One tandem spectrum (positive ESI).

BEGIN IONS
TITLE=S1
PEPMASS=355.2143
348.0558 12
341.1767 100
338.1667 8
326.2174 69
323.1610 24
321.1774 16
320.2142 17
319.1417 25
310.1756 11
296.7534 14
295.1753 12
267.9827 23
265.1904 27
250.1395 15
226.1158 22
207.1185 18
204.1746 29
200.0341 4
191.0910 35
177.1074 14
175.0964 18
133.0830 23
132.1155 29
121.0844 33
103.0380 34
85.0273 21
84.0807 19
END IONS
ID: Small ions: 121.0844 C5H13O3+, 103.0380 C4H7O3+, 84.0807 C5H10N+. Observed at 2.4 min.

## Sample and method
Species: Homo sapiens
MS platform: maXis
Preparation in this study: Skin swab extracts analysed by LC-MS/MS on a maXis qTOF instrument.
This injection: material: skin swab extract
Data set: skin swabs
